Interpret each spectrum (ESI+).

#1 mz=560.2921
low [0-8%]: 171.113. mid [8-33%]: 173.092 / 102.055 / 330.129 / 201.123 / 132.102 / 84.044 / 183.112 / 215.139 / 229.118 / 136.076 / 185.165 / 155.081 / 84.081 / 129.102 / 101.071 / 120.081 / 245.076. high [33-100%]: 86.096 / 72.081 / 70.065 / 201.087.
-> C24H42N5O10+; most likely C24H41N5O10 as [M+H]+. No structure assigned. Class: Polypeptides. A better scan would help confirm this. Confidence 0.89. RT 123 s.

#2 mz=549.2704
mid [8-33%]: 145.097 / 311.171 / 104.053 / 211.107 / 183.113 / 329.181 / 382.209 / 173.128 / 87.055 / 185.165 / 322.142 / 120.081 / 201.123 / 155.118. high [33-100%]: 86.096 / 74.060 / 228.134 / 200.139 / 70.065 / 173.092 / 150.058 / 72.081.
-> Ion formula probably C30H37N4O6+. This ion alone may not settle the call. Confidence 0.58. RT 123 s.

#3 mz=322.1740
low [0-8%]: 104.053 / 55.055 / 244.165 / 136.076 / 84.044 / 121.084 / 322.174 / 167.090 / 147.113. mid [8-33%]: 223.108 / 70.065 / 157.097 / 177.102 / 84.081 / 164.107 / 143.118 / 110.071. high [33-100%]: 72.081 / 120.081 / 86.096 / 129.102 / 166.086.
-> Peaks explained: 166.086 C9H12NO2+, 86.096 C5H12N+, 72.081 C4H10N+. Tentatively Val-Gly-Phe, CC(C)C(N)C(=O)NCC(=O)NC(Cc1ccccc1)C(=O)O or a related isomer (C16H23N3O4, [M+H]+). Confidence 0.64. RT 123 s.
Structure candidates for C16H23N3O4 [M+H]+, most likely first: 64% Val-Gly-Phe, CC(C)C(N)C(=O)NCC(=O)NC(Cc1ccccc1)C(=O)O; 36% not listed

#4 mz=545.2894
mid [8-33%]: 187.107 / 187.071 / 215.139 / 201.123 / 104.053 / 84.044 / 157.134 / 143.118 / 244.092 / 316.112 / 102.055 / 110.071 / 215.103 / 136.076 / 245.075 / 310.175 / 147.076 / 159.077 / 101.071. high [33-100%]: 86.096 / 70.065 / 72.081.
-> Ion formula probably C23H41N6O9+. A better scan would help confirm this. Confidence 0.59. RT 123 s.

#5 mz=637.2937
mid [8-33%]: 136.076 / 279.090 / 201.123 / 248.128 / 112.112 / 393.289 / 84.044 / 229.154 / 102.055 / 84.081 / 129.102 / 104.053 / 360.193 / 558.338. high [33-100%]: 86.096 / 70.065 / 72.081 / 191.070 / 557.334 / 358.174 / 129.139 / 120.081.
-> Small ions: 129.139 C7H17N2+, 112.112 C7H14N+, 86.096 C5H12N+, 72.081 C4H10N+, 70.065 C4H8N+. RT 123 s.

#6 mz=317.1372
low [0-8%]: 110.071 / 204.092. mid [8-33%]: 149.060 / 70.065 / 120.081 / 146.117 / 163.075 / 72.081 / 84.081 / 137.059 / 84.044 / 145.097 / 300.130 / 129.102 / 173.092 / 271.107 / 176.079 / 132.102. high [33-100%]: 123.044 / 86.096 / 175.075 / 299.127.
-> Mass differences fit H2O to 299.127. Tentative formulas, best first: C12H22N4O4P+ 0.55. If right, neutral C12H21N4O4P, [M+H]+. Under C12H22N4O4P+: fragment formulas: 299.127 C12H20N4O3P+, 86.096 C5H12N+, 84.081 C5H10N+, 84.044 C4H6NO+, 72.081 C4H10N+, 70.065 C4H8N+. RT 124 s.

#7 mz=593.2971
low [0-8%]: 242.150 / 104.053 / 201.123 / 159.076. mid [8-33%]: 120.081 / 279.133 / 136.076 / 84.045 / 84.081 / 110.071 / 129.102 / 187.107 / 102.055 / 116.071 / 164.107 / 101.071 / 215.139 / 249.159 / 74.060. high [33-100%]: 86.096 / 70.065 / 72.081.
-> Small ions: 86.096 C5H12N+, 84.081 C5H10N+, 84.045 C4H6NO+, 72.081 C4H10N+, 70.065 C4H8N+. RT 124 s.

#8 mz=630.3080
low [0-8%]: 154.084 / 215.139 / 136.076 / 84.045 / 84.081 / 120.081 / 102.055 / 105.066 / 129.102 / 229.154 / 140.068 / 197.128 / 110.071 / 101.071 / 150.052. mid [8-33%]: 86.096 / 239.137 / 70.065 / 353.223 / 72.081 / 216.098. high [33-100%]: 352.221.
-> Ion formula probably C26H52N3O10S2+. This ion alone may not settle the call. Confidence 0.51. RT 124 s.

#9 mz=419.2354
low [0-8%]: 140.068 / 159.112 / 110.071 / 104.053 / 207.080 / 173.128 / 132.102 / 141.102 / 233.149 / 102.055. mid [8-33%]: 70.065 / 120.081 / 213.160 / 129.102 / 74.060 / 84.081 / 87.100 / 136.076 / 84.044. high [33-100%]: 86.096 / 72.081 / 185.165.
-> Small ions: 86.096 C5H12N+, 84.081 C5H10N+, 74.060 C3H8NO+, 72.081 C4H10N+, 70.065 C4H8N+. Tentative formulas, best first: C23H35N2O3S+ 0.20. RT 125 s.

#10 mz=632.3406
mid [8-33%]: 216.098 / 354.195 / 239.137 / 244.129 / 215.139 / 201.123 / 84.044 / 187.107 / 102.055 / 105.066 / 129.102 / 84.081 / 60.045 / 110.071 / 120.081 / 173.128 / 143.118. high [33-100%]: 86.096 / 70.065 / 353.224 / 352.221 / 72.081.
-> Small ions: 102.055 C4H8NO2+, 86.096 C5H12N+, 84.044 C4H6NO+, 72.081 C4H10N+, 70.065 C4H8N+. RT 125 s.

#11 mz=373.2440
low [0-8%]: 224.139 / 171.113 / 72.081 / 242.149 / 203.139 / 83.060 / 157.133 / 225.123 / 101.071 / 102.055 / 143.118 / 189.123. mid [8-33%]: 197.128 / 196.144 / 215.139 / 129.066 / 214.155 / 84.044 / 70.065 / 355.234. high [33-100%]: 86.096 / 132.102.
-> Assigned ions: 215.139 C10H19N2O3+, 197.128 C10H17N2O2+, 196.144 C10H18N3O+, 132.102 C6H14NO2+, 129.066 C5H9N2O2+, 86.096 C5H12N+. Tentatively Gln-Leu-Ile, CCC(C)C(NC(=O)C(CC(C)C)NC(=O)C(N)CCC(N)=O)C(=O)O or a related isomer (C17H32N4O5, [M+H]+). Class: Carboxylic acids and derivatives. Confidence 0.51. RT 125 s.

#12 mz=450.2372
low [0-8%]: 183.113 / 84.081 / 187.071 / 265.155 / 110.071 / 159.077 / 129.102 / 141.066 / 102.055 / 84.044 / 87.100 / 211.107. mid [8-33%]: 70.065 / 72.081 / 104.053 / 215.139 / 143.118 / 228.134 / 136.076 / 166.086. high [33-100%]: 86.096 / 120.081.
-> Small ions: 141.066 C6H9N2O2+, 86.096 C5H12N+, 84.081 C5H10N+, 72.081 C4H10N+, 70.065 C4H8N+. Tentative formulas, best first: C26H32N3O4+ 0.21. RT 126 s.

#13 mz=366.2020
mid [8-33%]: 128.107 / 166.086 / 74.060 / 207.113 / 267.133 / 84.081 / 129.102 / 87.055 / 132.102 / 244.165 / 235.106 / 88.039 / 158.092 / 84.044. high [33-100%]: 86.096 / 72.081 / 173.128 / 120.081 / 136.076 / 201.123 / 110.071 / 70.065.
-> Peaks explained: 201.123 C9H17N2O3+, 173.128 C8H17N2O2+, 136.076 C8H10NO+, 110.071 C5H8N3+, 86.096 C5H12N+, 72.081 C4H10N+. Tentatively Ser-Ile-Phe, CCC(C)C(NC(=O)C(N)CO)C(=O)NC(Cc1ccccc1)C(=O)O or a related isomer (C18H27N3O5, [M+H]+). Confidence 0.51. RT 126 s.

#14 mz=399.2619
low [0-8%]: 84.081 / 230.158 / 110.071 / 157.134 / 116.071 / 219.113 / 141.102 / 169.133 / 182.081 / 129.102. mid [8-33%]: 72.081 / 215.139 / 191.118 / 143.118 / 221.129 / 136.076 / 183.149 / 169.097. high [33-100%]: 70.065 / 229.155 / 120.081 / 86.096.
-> Main product ions: 229.155 C11H21N2O3+, 86.096 C5H12N+, 72.081 C4H10N+, 70.065 C4H8N+. Tentatively CCC(C)C(NC(=O)C1CCCN1C(=O)C(NC(=O)C(C)N)C(C)C)C(=O)O or a related isomer (C19H34N4O5, [M+H]+). Class: Polypeptides. Confidence 0.52. RT 126 s.
Structure candidates for C19H34N4O5 [M+H]+, most likely first: 12% CCC(C)C(NC(=O)C1CCCN1C(=O)C(NC(=O)C(C)N)C(C)C)C(=O)O; 4% CCC(C)C(NC(=O)C1CCCN1C(=O)C(C)NC(=O)C(N)C(C)C)C(=O)O (in silico); 84% not listed

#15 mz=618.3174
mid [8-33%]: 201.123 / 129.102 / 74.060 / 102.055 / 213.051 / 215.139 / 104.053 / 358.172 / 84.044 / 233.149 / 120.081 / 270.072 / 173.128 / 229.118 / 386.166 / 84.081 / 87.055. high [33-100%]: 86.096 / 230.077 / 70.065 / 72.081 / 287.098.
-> Small ions: 102.055 C4H8NO2+, 86.096 C5H12N+, 74.060 C3H8NO+, 72.081 C4H10N+, 70.065 C4H8N+. RT 126 s.

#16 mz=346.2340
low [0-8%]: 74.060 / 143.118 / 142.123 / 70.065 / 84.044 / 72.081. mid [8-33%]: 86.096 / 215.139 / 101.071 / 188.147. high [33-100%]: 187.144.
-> Fragments: 187.144 C9H19N2O2+, 86.096 C5H12N+. Tentatively Thr-Leu-Ile, CCC(C)C(NC(=O)C(CC(C)C)NC(=O)C(N)C(C)O)C(=O)O or a related isomer (C16H31N3O5, [M+H]+). Class: Polypeptides. Confidence 0.52. RT 126 s.
Structure candidates for C16H31N3O5 [M+H]+, most likely first: 13% Thr-Ile-Ile, CCC(C)C(NC(=O)C(NC(=O)C(N)C(C)O)C(C)CC)C(=O)O; 7% Thr-Ile-Leu, CCC(C)C(NC(=O)C(N)C(C)O)C(=O)NC(CC(C)C)C(=O)O; 5% Thr-Leu-Ile, CCC(C)C(NC(=O)C(CC(C)C)NC(=O)C(N)C(C)O)C(=O)O; 75% not listed

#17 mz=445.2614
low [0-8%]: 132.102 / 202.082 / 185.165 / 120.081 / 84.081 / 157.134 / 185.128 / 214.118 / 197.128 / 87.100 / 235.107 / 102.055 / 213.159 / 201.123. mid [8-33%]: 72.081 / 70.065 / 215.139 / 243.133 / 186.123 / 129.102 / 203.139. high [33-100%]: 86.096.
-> Small ions: 86.096 C5H12N+, 84.081 C5H10N+, 72.081 C4H10N+, 70.065 C4H8N+. RT 127 s.

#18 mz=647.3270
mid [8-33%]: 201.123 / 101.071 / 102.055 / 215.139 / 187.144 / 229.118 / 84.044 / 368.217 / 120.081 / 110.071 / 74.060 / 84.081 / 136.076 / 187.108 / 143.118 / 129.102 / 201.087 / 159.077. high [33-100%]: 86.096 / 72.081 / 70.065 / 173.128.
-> Small ions: 102.055 C4H8NO2+, 101.071 C4H9N2O+, 86.096 C5H12N+, 72.081 C4H10N+, 70.065 C4H8N+. RT 127 s.

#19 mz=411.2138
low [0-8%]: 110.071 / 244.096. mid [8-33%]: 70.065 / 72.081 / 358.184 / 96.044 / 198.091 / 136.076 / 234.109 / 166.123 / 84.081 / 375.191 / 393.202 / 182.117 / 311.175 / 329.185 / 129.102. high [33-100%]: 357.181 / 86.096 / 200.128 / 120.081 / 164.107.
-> Mass differences fit H2O to 393.202. C20H31N2O7+; most likely C20H30N2O7 as [M+H]+. No structure assigned. A better scan would help confirm this. Confidence 0.70. RT 127 s.

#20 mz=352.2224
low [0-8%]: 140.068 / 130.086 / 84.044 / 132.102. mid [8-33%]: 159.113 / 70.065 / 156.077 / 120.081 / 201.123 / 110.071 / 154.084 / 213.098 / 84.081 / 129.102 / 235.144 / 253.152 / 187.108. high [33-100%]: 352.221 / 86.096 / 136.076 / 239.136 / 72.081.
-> Fragments: 239.136 C10H20N2NaO3+, 159.113 C7H15N2O2+, 136.076 C8H10NO+, 86.096 C5H12N+, 72.081 C4H10N+, 70.065 C4H8N+. C16H31N3NaO4+; most likely C16H31N3O4 as [M+Na]+. No structure assigned. Confidence 0.74. RT 127 s.
Structure candidates for C16H31N3O4 [M+Na]+, most likely first: 10% Val-Val-Ile, CCC(C)C(NC(=O)C(NC(=O)C(N)C(C)C)C(C)C)C(=O)O; 3% Val-Val-Leu, CC(C)CC(NC(=O)C(NC(=O)C(N)C(C)C)C(C)C)C(=O)O; 87% not listed

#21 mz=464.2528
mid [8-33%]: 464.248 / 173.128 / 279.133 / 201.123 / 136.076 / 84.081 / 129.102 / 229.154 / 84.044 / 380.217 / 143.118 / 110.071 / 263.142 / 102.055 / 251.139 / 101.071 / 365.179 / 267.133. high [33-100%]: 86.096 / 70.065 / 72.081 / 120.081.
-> Small ions: 86.096 C5H12N+, 84.081 C5H10N+, 84.044 C4H6NO+, 72.081 C4H10N+, 70.065 C4H8N+. Tentative formulas, best first: C27H34N3O4+ 0.26. RT 128 s.

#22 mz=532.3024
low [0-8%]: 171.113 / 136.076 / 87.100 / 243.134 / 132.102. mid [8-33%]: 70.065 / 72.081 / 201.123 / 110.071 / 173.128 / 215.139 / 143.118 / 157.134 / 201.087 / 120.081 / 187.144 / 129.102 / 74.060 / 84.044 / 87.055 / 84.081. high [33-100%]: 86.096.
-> Small ions: 86.096 C5H12N+, 84.044 C4H6NO+, 74.060 C3H8NO+, 72.081 C4H10N+, 70.065 C4H8N+. RT 128 s.

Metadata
Organism: Mus musculus
Instrument: Q Exactive
Sample metadata: method: C18 UHPLC, Q Exactive, positive mode; strain: C57BL/6N; material: feces
Data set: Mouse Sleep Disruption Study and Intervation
